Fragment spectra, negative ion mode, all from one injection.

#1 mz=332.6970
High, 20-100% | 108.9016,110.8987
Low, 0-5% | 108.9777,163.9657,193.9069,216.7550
Reads as inorganic or metal-containing ion. (p = 0.65) The spectrum may be mixed. Eluted at 93 s. CE 35.

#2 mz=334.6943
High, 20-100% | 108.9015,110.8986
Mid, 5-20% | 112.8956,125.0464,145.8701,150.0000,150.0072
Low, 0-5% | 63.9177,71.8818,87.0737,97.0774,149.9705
Reads as inorganic or metal-containing ion. (p = 0.80). Eluted at 93 s. CE 35.

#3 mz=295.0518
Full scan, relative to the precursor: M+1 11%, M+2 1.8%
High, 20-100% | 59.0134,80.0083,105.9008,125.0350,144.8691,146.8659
Ion formula probably C10H14ClN2O6-. What was isolated is the M+2 isotope of that ion. Eluted at 94 s. CE 35.

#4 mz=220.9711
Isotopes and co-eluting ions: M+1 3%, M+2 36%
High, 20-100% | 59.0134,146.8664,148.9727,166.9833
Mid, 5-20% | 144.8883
Reads as inorganic or metal-containing ion. (p = 0.65). Eluted at 95 s. CE 35.

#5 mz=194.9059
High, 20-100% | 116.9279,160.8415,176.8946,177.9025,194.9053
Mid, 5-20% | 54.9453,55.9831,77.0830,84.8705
Reads as inorganic or metal-containing ion. (p = 0.80). Eluted at 95 s. CE 35.

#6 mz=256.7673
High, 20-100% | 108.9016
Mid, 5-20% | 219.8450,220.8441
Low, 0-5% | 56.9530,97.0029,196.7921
Reads as inorganic or metal-containing ion. (p = 0.80) The spectrum may be mixed. Eluted at 95 s. CE 35.

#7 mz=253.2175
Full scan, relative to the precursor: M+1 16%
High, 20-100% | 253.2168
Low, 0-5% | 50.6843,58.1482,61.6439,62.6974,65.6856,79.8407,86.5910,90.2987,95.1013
Ion formula probably C16H29O2-. A better scan would help confirm this. Eluted at 96 s. CE 35.

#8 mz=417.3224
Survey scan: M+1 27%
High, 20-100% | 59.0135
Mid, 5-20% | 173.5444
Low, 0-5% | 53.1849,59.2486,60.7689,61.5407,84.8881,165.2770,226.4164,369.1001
The ion is C23H45O6-. (p = 0.94). Eluted at 96 s. CE 35.
Peak formulas, by exact mass: 59.0135 = C2H3O2-

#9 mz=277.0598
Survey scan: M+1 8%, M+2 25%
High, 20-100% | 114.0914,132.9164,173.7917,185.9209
Reads as inorganic or metal-containing ion. (p = 0.65). Eluted at 97 s. CE 35.

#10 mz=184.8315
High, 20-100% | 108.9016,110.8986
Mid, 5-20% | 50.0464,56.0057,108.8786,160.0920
Reads as inorganic or metal-containing ion. (p = 0.65). Eluted at 97 s. CE 35.

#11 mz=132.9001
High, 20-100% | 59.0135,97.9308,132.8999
Reads as inorganic or metal-containing ion. A better scan would help confirm this. (p = 0.78) The spectrum may be mixed. Eluted at 97 s. CE 35.

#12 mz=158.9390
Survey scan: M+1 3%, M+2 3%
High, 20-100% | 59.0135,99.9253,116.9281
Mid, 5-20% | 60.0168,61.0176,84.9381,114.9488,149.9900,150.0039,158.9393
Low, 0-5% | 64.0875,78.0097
Reads as inorganic or metal-containing ion. A better scan would help confirm this. (p = 0.78). Eluted at 97 s. CE 35.

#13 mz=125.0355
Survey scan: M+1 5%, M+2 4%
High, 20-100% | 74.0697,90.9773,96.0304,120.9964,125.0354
Ion formula probably C5H5N2O2-. A better scan would help confirm this. Some main peaks are unassigned, so the spectrum may be mixed. Eluted at 98 s. CE 35.

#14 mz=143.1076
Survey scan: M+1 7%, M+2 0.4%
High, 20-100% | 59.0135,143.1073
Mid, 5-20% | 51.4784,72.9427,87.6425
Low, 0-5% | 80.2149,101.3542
The ion is C8H15O2-. A better scan would help confirm this. Eluted at 101 s. CE 35.

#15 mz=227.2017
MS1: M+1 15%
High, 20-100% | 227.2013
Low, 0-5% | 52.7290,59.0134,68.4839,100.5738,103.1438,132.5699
The ion is C14H27O2-. A better scan would help confirm this. Eluted at 101 s. CE 35.

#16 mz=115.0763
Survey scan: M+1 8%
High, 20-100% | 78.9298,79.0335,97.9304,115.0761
Ion formula probably C6H11O2-. A better scan would help confirm this. Some main peaks are unassigned, so the spectrum may be mixed. Eluted at 102 s. CE 35.

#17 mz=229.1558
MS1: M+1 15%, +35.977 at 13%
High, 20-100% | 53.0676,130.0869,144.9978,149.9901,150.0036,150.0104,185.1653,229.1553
The ion is C11H21N2O3-. A better scan would help confirm this. Eluted at 102 s. CE 35.

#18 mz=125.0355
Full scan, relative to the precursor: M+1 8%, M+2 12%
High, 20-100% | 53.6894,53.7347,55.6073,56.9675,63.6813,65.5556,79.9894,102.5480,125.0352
Ion formula probably C5H5N2O2-. A better scan would help confirm this. Some main peaks are unassigned, so the spectrum may be mixed. Eluted at 104 s. CE 35.

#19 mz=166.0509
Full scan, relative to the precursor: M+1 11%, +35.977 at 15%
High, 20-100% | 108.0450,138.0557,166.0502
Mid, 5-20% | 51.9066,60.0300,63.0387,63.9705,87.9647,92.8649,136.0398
Tentatively Pyridoxal, Cc1ncc(CO)c(C=O)c1O (C8H9NO3, [M-H]-). (p = 0.50). Eluted at 104 s. CE 35.
Possible structures for C8H9NO3 [M-H]- (probability): 50% Pyridoxal, Cc1ncc(CO)c(C=O)c1O; 4% 3-hydroxy-5-(hydroxymethyl)-4-methylpyridine-2-carbaldehyde, Cc1c(CO)cnc(C=O)c1O; 46% none of these
Peak formulas, by exact mass: 166.0502 = C8H8NO3- (precursor); 138.0557 = C7H8NO2-; 136.0398 = C7H6NO2-; 108.0450 = C6H6NO-

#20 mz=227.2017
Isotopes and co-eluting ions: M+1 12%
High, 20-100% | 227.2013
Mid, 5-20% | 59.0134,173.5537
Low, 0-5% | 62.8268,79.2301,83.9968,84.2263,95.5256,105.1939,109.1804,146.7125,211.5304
The ion is C14H27O2-. A better scan would help confirm this. Eluted at 106 s. CE 35.

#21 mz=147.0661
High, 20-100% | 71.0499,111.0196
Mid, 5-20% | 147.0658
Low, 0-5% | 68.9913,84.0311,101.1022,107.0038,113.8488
Ion formula probably C6H11O4-. Some main peaks are unassigned, so the spectrum may be mixed. The spectrum may be mixed. Eluted at 107 s. CE 35.

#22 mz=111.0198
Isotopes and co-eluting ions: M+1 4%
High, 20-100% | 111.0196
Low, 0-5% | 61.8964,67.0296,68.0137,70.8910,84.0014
Ion formula probably C4H3N2O2-. (p = 0.89). Eluted at 108 s. CE 35.
Possible structures for C4H4N2O2 [M-H]- (probability): 26% Uracil, O=c1cc[nH]c(=O)[nH]1; 74% none of these
Peak formulas, by exact mass: 111.0196 = C4H3N2O2- (precursor); 68.0137 = C3H2NO-; 67.0296 = C3H3N2-

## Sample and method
Species: Vibrio cholerae
Instrument: Thermo Fusion Orbitrap
Study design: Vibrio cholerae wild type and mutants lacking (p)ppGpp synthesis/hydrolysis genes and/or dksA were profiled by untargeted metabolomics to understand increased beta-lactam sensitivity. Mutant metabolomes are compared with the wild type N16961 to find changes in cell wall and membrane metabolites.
Material: bacterial cells
Method: hilic neg
Strain: N16961 background
Dataset: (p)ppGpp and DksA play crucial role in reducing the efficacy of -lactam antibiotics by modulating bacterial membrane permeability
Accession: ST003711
